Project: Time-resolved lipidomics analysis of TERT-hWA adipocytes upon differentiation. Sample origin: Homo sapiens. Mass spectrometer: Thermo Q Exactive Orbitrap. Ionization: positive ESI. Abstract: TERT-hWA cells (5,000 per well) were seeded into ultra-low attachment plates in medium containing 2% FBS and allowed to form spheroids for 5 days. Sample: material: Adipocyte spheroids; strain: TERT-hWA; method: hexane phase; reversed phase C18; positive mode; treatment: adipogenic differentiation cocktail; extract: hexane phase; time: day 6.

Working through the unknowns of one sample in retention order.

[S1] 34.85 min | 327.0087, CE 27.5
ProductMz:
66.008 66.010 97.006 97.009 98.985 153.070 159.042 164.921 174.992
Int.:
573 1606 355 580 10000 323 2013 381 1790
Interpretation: Best ion formula, uncertain: C9H19Cl3O4P+.

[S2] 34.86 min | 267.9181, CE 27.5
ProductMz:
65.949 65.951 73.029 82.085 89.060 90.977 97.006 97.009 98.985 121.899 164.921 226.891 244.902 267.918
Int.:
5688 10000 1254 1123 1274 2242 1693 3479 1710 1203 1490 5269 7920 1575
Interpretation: Likely inorganic or metal-containing ion. Estimated probability 0.80. The spectrum may be mixed.

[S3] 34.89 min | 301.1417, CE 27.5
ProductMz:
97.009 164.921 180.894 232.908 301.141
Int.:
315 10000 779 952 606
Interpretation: The ion is C16H22NaO4+. Another ion of the same compound would help confirm this. Some main peaks are unassigned, so the spectrum may be mixed. The spectrum may be mixed.

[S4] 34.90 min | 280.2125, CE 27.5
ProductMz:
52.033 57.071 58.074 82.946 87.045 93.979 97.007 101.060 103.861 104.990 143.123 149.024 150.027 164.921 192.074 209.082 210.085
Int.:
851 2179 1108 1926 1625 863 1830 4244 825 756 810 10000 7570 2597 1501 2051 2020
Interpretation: Best ion formula, uncertain: C13H30NO5+. The spectrum may be mixed.

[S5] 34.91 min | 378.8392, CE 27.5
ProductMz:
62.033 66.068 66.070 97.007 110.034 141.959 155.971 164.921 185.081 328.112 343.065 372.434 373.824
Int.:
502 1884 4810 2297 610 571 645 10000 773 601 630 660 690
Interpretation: Likely inorganic or metal-containing ion. A better scan would help confirm this. Estimated probability 0.78.

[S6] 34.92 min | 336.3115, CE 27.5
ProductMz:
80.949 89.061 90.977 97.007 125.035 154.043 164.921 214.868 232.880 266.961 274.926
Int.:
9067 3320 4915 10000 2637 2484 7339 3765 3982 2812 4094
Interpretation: Small ions: 125.035 C5H5N2O2+, 89.061 C4H9O2+. Formula: undetermined. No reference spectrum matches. The spectrum may be mixed.

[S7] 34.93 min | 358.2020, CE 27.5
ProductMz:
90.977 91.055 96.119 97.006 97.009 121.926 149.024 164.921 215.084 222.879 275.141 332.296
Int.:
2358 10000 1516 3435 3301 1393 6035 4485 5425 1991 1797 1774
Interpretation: Best ion formula, uncertain: C21H28NO4+. A better scan would help confirm this. Some main peaks are unassigned, so the spectrum may be mixed.

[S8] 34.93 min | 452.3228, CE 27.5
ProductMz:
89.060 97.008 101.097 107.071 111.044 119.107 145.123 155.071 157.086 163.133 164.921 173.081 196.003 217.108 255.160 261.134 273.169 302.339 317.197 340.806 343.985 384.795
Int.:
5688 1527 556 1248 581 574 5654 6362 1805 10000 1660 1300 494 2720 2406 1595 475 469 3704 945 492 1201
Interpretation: Tentatively Bis[2-(2-butoxyethoxy)ethyl] hexandioate, CCCCOCCOCCOC(=O)CCCCC(=O)OCCOCCOCCCC (C22H42O8, [M+NH4]+). Estimated probability 0.69.
Chance of each structure for C22H42O8 [M+NH4]+: Bis[2-(2-butoxyethoxy)ethyl] hexandioate, CCCCOCCOCCOC(=O)CCCCC(=O)OCCOCCOCCCC (69%) | something else (31%)
Fragment ions: 217.108 = C10H17O5+ | 173.081 = C8H13O4+ | 163.133 = C8H19O3+ | 157.086 = C8H13O3+ | 155.071 = C8H11O3+ | 145.123 = C8H17O2+ | 119.107 = C6H15O2+ | 111.044 = C6H7O2+ | 107.071 = C4H11O3+ | 101.097 = C6H13O+ | 89.060 = C4H9O2+
